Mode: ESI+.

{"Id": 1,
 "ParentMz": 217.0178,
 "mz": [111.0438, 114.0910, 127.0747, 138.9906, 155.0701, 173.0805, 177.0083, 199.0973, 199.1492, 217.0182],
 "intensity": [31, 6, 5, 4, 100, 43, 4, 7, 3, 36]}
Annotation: Small ions: 111.0438 C6H7O2+. Observed at 38.0 min.

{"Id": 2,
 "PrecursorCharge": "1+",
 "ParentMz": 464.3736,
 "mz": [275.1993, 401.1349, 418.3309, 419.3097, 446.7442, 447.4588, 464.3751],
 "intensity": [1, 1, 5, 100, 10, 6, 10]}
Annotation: Ion formula probably C28H50NO4+. This scan alone may not settle the call. Much of the strong signal is not assigned to this ion. Observed at 38.9 min.

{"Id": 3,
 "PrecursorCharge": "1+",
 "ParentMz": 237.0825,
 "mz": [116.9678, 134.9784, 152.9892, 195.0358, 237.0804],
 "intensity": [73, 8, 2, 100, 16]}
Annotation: Likely calcium adduct ion: CaC8H21O3S+. Estimated probability 0.93. Observed at 37.7 min.

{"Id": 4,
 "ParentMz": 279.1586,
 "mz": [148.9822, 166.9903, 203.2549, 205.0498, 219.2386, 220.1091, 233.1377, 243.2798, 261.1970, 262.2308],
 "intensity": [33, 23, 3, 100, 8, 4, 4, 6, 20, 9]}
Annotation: Composition C16H23O4+; not identified further. This scan alone may not settle the call. Much of the strong signal is not assigned to this ion. Observed at 39.2 min.

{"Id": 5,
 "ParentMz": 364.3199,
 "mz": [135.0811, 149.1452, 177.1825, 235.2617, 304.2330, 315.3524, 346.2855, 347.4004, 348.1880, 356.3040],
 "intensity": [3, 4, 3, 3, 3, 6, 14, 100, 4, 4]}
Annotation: Ion formula probably C23H42NO2+. Much of the strong signal is not assigned to this ion. Observed at 39.1 min.

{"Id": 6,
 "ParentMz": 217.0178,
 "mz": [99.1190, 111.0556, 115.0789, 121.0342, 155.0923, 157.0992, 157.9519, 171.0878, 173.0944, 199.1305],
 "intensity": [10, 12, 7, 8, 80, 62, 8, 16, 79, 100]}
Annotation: No annotation. Observed at 39.1 min.

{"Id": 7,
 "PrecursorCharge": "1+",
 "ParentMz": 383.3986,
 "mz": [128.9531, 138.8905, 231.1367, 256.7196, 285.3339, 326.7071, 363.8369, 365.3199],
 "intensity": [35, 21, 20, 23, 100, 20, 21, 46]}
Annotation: Ion formula probably C24H51N2O+. This scan alone may not settle the call. Observed at 37.6 min.

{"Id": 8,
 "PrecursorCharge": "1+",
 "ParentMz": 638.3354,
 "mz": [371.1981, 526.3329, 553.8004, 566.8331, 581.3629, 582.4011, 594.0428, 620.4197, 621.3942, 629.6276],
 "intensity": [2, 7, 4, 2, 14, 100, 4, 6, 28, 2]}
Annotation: Composition C33H54NO7P2+; not identified further. This ion alone may not settle the call. Much of the strong signal is not assigned to this ion. Observed at 37.6 min.

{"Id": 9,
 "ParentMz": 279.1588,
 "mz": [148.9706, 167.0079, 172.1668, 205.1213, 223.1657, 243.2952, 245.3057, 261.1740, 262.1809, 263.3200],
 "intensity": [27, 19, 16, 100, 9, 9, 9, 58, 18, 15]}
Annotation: Ion formula probably C16H23O4+. Observed at 38.1 min.

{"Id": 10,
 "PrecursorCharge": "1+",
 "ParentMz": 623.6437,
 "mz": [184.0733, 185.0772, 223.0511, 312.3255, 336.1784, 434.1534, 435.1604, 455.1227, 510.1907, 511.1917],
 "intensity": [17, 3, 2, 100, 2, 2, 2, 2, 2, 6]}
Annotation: Ion formula probably C40H83N2O2+. Estimated probability 0.70. Observed at 39.0 min.
Peaks:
- m/z 312.3255 C20H42NO+

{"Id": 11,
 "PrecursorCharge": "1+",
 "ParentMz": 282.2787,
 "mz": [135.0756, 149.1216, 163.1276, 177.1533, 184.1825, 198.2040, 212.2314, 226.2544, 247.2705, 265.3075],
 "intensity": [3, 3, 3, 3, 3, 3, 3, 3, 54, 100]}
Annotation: Ion formula probably C18H36NO+. Much of the strong signal is not assigned to this ion. Observed at 38.0 min.

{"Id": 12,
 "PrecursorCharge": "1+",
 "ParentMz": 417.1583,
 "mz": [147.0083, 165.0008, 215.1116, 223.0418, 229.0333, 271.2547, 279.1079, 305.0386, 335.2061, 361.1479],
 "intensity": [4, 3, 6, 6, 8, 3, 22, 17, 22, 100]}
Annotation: Ion formula probably C19H31O6P2+. This scan alone may not settle the call. Much of the strong signal is not assigned to this ion. Observed at 37.2 min.

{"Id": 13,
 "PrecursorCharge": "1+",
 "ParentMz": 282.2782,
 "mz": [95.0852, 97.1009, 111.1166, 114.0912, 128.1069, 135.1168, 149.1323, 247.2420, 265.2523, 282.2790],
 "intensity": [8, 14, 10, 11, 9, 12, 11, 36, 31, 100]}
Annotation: A weak lead: FA 18:1 amide, C18H35NO, [M+H]+. Estimated probability 0.61. Observed at 36.9 min.
Peaks:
- m/z 95.0852 C7H11+
- m/z 97.1009 C7H13+
- m/z 111.1166 C8H15+
- m/z 114.0912 C6H12NO+
- m/z 128.1069 C7H14NO+
- m/z 135.1168 C10H15+
- m/z 149.1323 C11H17+
- m/z 247.2420 C18H31+ loss of H2O + NH3
- m/z 265.2523 C18H33O+ loss of NH3
- m/z 282.2790 precursor

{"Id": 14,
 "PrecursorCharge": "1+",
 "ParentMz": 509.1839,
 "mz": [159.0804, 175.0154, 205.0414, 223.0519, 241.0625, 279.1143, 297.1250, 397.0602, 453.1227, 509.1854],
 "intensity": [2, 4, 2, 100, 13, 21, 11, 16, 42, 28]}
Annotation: Reads as metal adduct ion. Estimated probability 0.66. Observed at 36.7 min.

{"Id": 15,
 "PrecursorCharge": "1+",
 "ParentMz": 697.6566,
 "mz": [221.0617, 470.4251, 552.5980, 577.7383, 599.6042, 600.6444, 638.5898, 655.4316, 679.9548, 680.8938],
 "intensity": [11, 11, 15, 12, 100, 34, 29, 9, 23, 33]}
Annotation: Composition C44H86N2NaO2+; not identified further. This ion alone may not settle the call. Observed at 37.6 min.

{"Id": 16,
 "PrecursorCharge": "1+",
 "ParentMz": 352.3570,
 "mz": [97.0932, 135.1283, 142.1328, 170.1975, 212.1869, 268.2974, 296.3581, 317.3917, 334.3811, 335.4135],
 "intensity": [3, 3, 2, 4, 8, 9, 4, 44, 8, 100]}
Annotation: Composition C23H46NO+; not identified further. This scan alone may not settle the call. Much of the strong signal is not assigned to this ion. Observed at 38.4 min.

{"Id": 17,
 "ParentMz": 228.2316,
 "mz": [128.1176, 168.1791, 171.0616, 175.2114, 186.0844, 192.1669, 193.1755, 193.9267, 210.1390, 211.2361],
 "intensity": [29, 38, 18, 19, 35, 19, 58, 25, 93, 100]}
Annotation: Unknown. Observed at 37.8 min.

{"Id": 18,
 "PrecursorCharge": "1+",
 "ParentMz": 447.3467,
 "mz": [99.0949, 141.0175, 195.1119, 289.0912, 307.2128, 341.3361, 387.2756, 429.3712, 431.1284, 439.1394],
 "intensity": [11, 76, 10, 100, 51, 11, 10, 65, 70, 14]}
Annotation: Ion formula probably C28H47O4+. This scan alone may not settle the call. Much of the strong signal is not assigned to this ion. Observed at 38.5 min.

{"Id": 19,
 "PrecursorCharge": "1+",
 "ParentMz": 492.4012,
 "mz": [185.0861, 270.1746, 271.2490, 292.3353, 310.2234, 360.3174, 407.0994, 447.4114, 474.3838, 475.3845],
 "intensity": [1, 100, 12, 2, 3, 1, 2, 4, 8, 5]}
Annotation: Ion formula probably C28H55NNaO4+. This ion alone may not settle the call. Observed at 37.8 min.

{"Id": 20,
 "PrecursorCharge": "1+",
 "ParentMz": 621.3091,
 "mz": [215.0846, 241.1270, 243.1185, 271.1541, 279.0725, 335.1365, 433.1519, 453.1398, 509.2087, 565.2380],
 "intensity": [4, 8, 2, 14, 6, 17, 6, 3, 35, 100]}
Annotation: Composition C33H51O7P2+; not identified further. This scan alone may not settle the call. Much of the strong signal is not assigned to this ion. Observed at 37.5 min.

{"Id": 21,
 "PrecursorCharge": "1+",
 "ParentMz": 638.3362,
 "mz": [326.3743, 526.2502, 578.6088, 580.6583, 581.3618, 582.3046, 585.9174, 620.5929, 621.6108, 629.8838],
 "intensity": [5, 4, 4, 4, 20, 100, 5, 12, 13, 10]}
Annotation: Ion formula probably C33H54NO7P2+. This ion alone may not settle the call. Much of the strong signal is not assigned to this ion. Observed at 38.6 min.

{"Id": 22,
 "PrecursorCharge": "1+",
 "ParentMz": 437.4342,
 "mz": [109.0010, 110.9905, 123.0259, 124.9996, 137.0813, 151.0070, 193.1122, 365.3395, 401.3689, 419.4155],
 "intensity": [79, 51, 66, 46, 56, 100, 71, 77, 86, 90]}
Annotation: Composition C29H57O2+; not identified further. This scan alone may not settle the call. Much of the strong signal is not assigned to this ion. Observed at 37.8 min.

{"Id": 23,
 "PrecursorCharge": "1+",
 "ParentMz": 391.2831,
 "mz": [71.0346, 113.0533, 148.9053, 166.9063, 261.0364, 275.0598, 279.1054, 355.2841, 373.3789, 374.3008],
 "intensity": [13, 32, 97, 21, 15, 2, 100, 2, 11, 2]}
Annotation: Ion formula probably C24H39O4+. This scan alone may not settle the call. Much of the strong signal is not assigned to this ion. Observed at 37.3 min.

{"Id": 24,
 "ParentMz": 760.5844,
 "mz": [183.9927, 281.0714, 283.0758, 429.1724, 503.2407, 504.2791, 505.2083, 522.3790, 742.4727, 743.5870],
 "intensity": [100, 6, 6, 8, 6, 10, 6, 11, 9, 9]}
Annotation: Ion formula probably C42H83NO8P+. This scan alone may not settle the call. Observed at 38.2 min.

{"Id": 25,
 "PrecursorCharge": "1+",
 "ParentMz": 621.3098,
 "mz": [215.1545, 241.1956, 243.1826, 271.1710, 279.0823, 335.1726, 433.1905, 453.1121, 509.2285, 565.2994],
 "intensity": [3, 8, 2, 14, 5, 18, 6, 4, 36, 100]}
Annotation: Composition C33H51O7P2+; not identified further. This scan alone may not settle the call. Much of the strong signal is not assigned to this ion. Observed at 38.6 min.

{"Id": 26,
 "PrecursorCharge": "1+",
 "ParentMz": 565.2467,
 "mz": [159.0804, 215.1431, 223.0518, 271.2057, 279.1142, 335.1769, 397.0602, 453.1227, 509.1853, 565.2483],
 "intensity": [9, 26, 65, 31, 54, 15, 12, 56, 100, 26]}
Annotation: Ion formula probably C29H43O7P2+. Estimated probability 0.58. Observed at 36.7 min.
Peaks:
- m/z 159.0804 C11H11O+
- m/z 215.1431 C15H19O+
- m/z 223.0518 C11H12O3P+
- m/z 271.2057 C19H27O+
- m/z 279.1142 C15H20O3P+
- m/z 335.1769 C19H28O3P+
- m/z 397.0602 C17H19O7P2+
- m/z 453.1227 C21H27O7P2+
- m/z 509.1853 C25H35O7P2+ loss of C4H8
- m/z 565.2483 precursor

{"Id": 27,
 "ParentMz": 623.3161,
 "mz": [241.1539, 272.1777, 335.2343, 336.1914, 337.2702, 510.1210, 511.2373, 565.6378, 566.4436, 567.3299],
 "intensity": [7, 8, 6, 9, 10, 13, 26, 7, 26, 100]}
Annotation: Ion formula probably C33H51O7P2+. What was isolated is the M+2 isotope of that ion. Observed at 38.1 min.

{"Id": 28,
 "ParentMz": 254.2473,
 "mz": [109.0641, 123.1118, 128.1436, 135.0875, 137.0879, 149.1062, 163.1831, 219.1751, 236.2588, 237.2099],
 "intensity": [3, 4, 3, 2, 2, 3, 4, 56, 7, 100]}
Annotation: Composition C16H32NO+; not identified further. This scan alone may not settle the call. Observed at 37.9 min.

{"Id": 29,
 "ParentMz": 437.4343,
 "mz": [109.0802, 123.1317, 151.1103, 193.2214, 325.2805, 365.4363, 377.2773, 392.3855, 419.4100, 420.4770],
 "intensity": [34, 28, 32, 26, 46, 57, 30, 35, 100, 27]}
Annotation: Ion formula probably C29H57O2+. This scan alone may not settle the call. Much of the strong signal is not assigned to this ion. Observed at 38.9 min.

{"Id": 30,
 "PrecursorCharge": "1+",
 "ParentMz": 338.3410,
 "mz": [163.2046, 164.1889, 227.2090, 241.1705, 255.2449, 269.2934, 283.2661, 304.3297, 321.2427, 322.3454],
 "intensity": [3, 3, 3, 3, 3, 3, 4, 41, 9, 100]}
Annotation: Ion formula probably C22H44NO+. Observed at 39.3 min.

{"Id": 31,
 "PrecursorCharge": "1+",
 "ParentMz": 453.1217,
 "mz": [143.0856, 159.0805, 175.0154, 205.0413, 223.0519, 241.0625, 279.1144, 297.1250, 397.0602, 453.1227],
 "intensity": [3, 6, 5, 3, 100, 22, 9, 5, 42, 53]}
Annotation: Precursor loses C4H8 to 397.0602. Tentative formulas, best first: C21H27O7P2+ (score 0.36, explains 100%). Observed at 37.0 min.

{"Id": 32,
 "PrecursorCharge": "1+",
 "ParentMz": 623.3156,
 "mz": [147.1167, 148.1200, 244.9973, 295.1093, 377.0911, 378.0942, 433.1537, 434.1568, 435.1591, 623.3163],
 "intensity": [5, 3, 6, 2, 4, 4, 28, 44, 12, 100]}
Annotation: Ion formula probably C33H51O7P2+. What was isolated is the M+2 isotope of that ion. Observed at 36.7 min.

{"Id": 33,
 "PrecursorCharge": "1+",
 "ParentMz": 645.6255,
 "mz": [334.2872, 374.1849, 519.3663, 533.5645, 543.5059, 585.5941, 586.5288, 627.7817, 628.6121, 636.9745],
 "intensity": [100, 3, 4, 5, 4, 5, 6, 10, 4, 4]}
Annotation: Ion formula probably C40H82N2NaO2+. This ion alone may not settle the call. Observed at 38.9 min.

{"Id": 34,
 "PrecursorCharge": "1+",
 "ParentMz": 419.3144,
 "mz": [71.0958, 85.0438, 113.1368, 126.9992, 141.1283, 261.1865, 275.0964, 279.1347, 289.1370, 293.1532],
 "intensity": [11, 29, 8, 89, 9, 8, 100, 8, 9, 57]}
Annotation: Ion formula probably C26H43O4+. This scan alone may not settle the call. Much of the strong signal is not assigned to this ion. Observed at 37.4 min.

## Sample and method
Sample origin: Homo sapiens
Instrument: LTQ Orbitrap Velos
Material: Calu-3 2B4 cells
Treatment: MERS-CoV delta35 mutant infection
Method: lipidomics, positive mode
Time: 3 hours
Project: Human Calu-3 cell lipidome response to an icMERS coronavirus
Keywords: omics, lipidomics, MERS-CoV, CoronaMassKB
